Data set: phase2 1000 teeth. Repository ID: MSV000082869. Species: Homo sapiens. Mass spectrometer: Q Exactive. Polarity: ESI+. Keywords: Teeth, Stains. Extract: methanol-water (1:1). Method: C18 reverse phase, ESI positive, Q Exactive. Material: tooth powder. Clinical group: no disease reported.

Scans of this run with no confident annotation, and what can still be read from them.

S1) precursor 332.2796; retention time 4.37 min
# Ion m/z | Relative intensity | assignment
81.0702 | 28 | C6H9+
85.1014 | 10 | C6H13+
95.0857 | 30 | C7H11+
99.0806 | 12 | C6H11O+
109.1014 | 16 | C8H13+
113.0960 | 11 | C7H13O+
123.1171 | 9 | C9H15+
147.1170 | 10 | C11H15+
261.2217 | 12 | C18H29O+ loss of H9NO3
279.2321 | 100 | C18H31O2+ loss of 2 H2O + NH3
Assignment: Likely formula C18H34O4 ([M+NH4]+, ion C18H38NO4+).

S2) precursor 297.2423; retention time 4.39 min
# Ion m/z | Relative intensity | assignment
81.0702 | 17 | C6H9+
93.0701 | 7 | C7H9+
95.0857 | 19 | C7H11+
107.0857 | 8 | C8H11+
109.1013 | 11 | C8H13+
121.1013 | 11 | C9H13+
133.0650 | 100 | C9H9O+
135.1170 | 8 | C10H15+
261.2217 | 6 | C18H29O+ loss of 2 H2O
279.2319 | 18 | C18H31O2+ loss of H2O
Assignment: Ion formula C18H33O3+; adduct and structure open. A better scan would help confirm this.

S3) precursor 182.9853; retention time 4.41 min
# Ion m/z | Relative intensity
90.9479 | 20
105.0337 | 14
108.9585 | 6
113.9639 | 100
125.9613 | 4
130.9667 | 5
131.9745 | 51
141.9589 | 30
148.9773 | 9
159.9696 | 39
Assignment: Likely inorganic or metal-containing ion.

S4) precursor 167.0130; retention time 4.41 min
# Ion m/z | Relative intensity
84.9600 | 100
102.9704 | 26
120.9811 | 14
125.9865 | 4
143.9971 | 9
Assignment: Likely inorganic or metal-containing ion.

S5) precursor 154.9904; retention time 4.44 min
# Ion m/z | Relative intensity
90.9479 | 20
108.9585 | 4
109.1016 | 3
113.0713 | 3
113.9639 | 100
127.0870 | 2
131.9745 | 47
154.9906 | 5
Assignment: Likely inorganic or metal-containing ion.

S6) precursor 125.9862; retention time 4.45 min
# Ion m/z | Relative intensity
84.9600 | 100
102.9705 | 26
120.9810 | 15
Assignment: Likely calcium adduct ion: CaC3H4NO2+.

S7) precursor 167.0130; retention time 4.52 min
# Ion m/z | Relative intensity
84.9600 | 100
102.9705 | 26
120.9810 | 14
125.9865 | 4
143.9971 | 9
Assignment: Likely inorganic or metal-containing ion.

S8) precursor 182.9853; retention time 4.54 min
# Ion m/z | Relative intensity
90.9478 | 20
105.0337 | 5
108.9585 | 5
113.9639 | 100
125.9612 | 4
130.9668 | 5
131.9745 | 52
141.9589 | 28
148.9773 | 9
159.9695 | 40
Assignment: Likely iron adduct ion: FeC5H7N2O2+.

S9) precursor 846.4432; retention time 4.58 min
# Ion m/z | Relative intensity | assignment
107.0857 | 4 | C8H11+
119.0858 | 100 | C9H11+
129.0550 | 3 | 
133.0649 | 3 | 
135.0807 | 28 | C9H11O+
147.0657 | 2 | 
281.1388 | 6 | C15H21O5+
415.2124 | 16 | C24H31O6+
Assignment: Tentative composition C48H64NO12+. This ion alone may not settle the call.

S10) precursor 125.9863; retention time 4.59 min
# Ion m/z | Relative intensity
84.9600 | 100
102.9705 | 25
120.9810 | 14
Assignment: Likely calcium adduct ion: CaC3H4NO2+.

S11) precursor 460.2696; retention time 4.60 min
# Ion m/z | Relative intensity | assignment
107.0858 | 6 | C8H11+
113.0599 | 2 | 
119.0858 | 100 | C9H11+
129.0549 | 3 | 
133.0650 | 28 | C9H9O+
135.0807 | 26 | C9H11O+
147.0654 | 2 | 
263.1280 | 3 | 
281.1386 | 7 | C14H18N4NaO+
415.2122 | 3 | 
Assignment: Tentatively N=C(N)c1ccc(OCCCC2CCN(CCCOc3ccc(C(=N)N)cc3)CC2)cc1 (C25H35N5O2, [M+Na]+). A better scan would help confirm this.
Candidates for C25H35N5O2 [M+Na]+, with the chance of each: N=C(N)c1ccc(OCCCC2CCN(CCCOc3ccc(C(=N)N)cc3)CC2)cc1 (60%); something else (40%)

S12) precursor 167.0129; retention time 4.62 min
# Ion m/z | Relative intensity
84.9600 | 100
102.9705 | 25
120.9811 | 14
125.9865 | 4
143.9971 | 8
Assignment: Likely inorganic or metal-containing ion.

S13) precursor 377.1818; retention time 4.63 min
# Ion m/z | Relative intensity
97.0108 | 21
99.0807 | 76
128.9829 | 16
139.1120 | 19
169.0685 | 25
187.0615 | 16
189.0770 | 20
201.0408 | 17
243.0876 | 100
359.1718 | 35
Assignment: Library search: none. Ranked ion formulas (unconfirmed): C18H33O4S2+ (score 0.47, explains 96%). Precursor loses H2O to 359.1718. Fragments with one fitting formula: 139.1120 C9H15O+, 99.0807 C6H11O+.

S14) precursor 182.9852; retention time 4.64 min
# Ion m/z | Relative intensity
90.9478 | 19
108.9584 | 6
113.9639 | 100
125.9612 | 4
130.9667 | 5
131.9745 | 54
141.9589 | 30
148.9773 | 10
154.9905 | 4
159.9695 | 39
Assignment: Likely iron adduct ion: FeC5H7N2O2+.

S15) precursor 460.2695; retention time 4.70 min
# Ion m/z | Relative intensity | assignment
107.0857 | 10 | C8H11+
113.0599 | 7 | C6H9O2+
119.0858 | 100 | C9H11+
131.0705 | 6 | C6H11O3+
133.0650 | 60 | C9H9O+
133.1013 | 7 | C10H13+
135.0806 | 28 | C9H11O+
151.0757 | 6 | C9H11O2+
263.1281 | 12 | C15H19O4+
281.1385 | 10 | C15H21O5+
Assignment: Likely formula C26H34O6 ([M+NH4]+, ion C26H38NO6+).

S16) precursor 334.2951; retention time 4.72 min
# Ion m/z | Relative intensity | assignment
81.0702 | 68 | C6H9+
83.0858 | 94 | C6H11+
95.0857 | 73 | C7H11+
97.1013 | 100 | C7H13+
109.1014 | 51 | C8H13+
111.1169 | 59 | C8H15+
245.2265 | 92 | C18H29+ loss of H11NO4
263.2374 | 90 | C18H31O+ loss of H9NO3
281.2477 | 84 | C18H33O2+ loss of 2 H2O + NH3
299.2581 | 82 | C18H35O3+ loss of H2O + NH3
Assignment: [M+NH4]+ of C18H36O4; probably 9,10-Dihydroxystearic acid, CCCCCCCCC(O)C(O)CCCCCCCC(=O)O or a near isomer. Likely class: Fatty Acyls.
Candidates for C18H36O4 [M+NH4]+, with the chance of each: 9,10-Dihydroxystearic acid, CCCCCCCCC(O)C(O)CCCCCCCC(=O)O (47%); 9,18-dihydroxyoctadecanoic acid, O=C(O)CCCCCCCC(O)CCCCCCCCCO (5%); 10,11-dihydroxy stearic acid, CCCCCCCC(O)C(O)CCCCCCCCC(=O)O (4%); 10,18-dihydroxyoctadecanoic acid, O=C(O)CCCCCCCCC(O)CCCCCCCCO (4%); 8,10-dihydroxyoctadecanoic acid, CCCCCCCCC(O)CC(O)CCCCCCC(=O)O (3%); something else (37%)

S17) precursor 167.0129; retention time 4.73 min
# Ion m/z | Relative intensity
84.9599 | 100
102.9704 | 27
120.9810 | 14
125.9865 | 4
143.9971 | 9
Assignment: Likely inorganic or metal-containing ion.

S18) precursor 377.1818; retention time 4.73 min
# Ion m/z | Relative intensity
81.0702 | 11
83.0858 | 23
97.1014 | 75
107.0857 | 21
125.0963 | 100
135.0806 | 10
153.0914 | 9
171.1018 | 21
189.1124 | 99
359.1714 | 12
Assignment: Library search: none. Ranked ion formulas (unconfirmed): C17H29O9+ (score 0.56, explains 88%); C18H25N4O5+ (score 0.38, explains 91%). Assuming C17H29O9+: peaks explained: 359.1714 C17H27O8+, 189.1124 C9H17O4+, 171.1018 C9H15O3+, 153.0914 C9H13O2+, 135.0806 C9H11O+, 125.0963 C8H13O+, 107.0857 C8H11+, 97.1014 C7H13+, 83.0858 C6H11+, 81.0702 C6H9+. Precursor loses H2O to 359.1714.

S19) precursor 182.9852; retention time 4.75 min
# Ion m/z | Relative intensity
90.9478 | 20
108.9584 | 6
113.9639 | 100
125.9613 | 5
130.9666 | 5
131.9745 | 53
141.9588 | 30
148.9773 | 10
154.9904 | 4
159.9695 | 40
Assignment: Likely iron adduct ion: FeC5H7N2O2+.

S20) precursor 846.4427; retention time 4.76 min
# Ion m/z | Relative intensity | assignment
95.0493 | 2 | 
113.0599 | 14 | C6H9O2+
119.0858 | 6 | C9H11+
131.0706 | 5 | C6H11O3+
133.0650 | 100 | C9H9O+
151.0757 | 4 | 
263.1281 | 16 | C15H19O4+
281.1385 | 45 | C15H21O5+
Assignment: Tentatively Dimethyldibenzylidene sorbitol, Cc1ccc(C2OC3COC(c4ccc(C)c(C)c4)OC3C(C(O)CO)O2)cc1C or a related isomer (C24H30O6, [2M+NH4]+). This ion alone may not settle the call.

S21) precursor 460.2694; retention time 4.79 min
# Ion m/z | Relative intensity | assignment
107.0858 | 5 | C8H11+
113.0598 | 14 | C6H9O2+
119.0857 | 63 | C9H11+
133.0650 | 100 | C9H9O+
135.0806 | 15 | C9H11O+
180.0116 | 8 | 
220.0795 | 10 | 
263.1280 | 12 | C15H19O4+
281.1384 | 20 | C15H21O5+
400.1581 | 7 | 
Assignment: Tentative composition C26H38NO6+.

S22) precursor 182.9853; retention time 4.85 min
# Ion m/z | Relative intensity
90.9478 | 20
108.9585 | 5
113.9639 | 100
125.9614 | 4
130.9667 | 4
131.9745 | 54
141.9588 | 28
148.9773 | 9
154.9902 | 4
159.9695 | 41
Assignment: Likely iron adduct ion: FeC5H7N2O2+.

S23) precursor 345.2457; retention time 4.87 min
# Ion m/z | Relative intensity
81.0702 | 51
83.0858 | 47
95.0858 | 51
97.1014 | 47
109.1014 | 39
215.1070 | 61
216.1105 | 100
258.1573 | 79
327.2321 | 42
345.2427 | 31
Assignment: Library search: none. Formula: undetermined. Fragments with one fitting formula: 109.1014 C8H13+, 97.1014 C7H13+, 95.0858 C7H11+, 83.0858 C6H11+, 81.0702 C6H9+.

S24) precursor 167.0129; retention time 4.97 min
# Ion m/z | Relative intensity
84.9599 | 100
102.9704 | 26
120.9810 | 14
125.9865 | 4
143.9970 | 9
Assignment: Likely inorganic or metal-containing ion.

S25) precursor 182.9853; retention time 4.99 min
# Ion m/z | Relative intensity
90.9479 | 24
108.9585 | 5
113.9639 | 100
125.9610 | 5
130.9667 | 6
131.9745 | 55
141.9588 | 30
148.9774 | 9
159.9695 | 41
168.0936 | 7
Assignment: Likely iron adduct ion: FeC5H7N2O2+.

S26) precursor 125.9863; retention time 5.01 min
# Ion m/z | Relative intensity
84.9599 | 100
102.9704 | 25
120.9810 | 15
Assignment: Likely calcium adduct ion: CaC3H4NO2+.

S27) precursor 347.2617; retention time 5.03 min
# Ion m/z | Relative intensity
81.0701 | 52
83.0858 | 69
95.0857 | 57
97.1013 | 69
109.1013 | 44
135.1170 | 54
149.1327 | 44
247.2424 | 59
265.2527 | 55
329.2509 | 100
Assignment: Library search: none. Ranked ion formulas (unconfirmed): C19H39O3S+ (score 0.70, explains 100%). The first would be C19H38O3S as [M+H]+. Assuming C19H39O3S+: assigned ions: 329.2509 C19H37O2S+, 265.2527 C18H33O+, 247.2424 C18H31+, 149.1327 C11H17+, 135.1170 C10H15+, 109.1013 C8H13+, 97.1013 C7H13+, 95.0857 C7H11+, 83.0858 C6H11+, 81.0701 C6H9+. Precursor loses H2O to 329.2509.

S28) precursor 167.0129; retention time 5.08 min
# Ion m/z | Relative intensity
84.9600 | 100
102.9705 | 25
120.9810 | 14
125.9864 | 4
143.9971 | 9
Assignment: Likely inorganic or metal-containing ion.

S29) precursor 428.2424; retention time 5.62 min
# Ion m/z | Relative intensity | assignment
87.0443 | 46 | C4H7O2+
103.0389 | 12 | C4H7O3+
119.0854 | 58 | C9H11+
121.0652 | 10 | C8H9O+
133.0649 | 100 | C9H9O+
135.0806 | 29 | C9H11O+
165.0917 | 12 | C10H13O2+
221.1180 | 29 | C13H17O3+
271.1553 | 27 | C14H23O5+
285.1322 | 12 | 
Assignment: Tentative composition C25H34NO5+.
Candidates for C25H30O5 [M+NH4]+, with the chance of each: Sarcotin D, CC(=CCCc1coc(Cc2ccoc2)c1)CCCC(C)C=C1OC(=O)C(C)=C1O (19%); something else (81%)

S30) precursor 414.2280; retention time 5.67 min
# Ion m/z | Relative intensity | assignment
89.0599 | 13 | 
97.0650 | 24 | C6H9O+
119.0858 | 40 | C9H11+
121.0650 | 17 | C8H9O+
133.0650 | 100 | C9H9O+
133.0859 | 8 | 
165.0912 | 13 | C10H13O2+
247.1332 | 42 | C15H19O3+
271.1543 | 29 | C14H23O5+
346.2421 | 11 | 
Assignment: Likely formula C24H28O5 ([M+NH4]+, ion C24H32NO5+). Likely class: Benzene and substituted derivatives.

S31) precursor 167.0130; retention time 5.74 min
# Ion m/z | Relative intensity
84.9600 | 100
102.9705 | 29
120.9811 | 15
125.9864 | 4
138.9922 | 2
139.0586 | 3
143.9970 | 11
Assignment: Likely inorganic or metal-containing ion.

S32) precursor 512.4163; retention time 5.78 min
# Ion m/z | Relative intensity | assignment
85.1015 | 11 | C6H13+
89.0599 | 100 | C4H9O2+
99.1169 | 3 | 
117.0914 | 3 | 
133.0862 | 58 | C6H13O3+
177.1118 | 19 | C8H17O4+
257.2477 | 10 | C16H33O2+
301.2726 | 4 | 
327.2023 | 11 | C14H31O8+
495.3902 | 17 | C26H55O8+ loss of NH3
Assignment: Tentatively Dodecylheptaglycol, CCCCCCCCCCCCOCCOCCOCCOCCOCCOCCOCCO or a related isomer (C26H54O8, [M+NH4]+). Likely class: Organooxygen compounds.
Candidates for C26H54O8 [M+NH4]+, with the chance of each: Dodecylheptaglycol, CCCCCCCCCCCCOCCOCCOCCOCCOCCOCCOCCO (70%); something else (30%)

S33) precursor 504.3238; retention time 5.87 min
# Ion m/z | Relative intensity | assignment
263.0468 | 22 | C13H12O4P+
319.1095 | 44 | C17H20O4P+
375.1723 | 100 | C21H28O4P+
431.2350 | 43 | C25H36O4P+ loss of C4H11N
487.2977 | 25 | C29H44O4P+ loss of NH3
Assignment: Tentatively CC(C)(C)c1cc2c(c(C(C)(C)C)c1)OP(=O)(O)Oc1c(cc(C(C)(C)C)cc1C(C)(C)C)C2 (C29H43O4P, [M+NH4]+).
Candidates for C29H43O4P [M+NH4]+, with the chance of each: CC(C)(C)c1cc2c(c(C(C)(C)C)c1)OP(=O)(O)Oc1c(cc(C(C)(C)C)cc1C(C)(C)C)C2 (63%); something else (37%)

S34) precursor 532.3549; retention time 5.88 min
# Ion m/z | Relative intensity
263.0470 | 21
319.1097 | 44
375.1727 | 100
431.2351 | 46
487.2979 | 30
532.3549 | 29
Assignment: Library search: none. Ranked ion formulas (unconfirmed): C31H51NO4P+ (score 0.37, explains 100%). Precursor loses C2H7N to 487.2979.
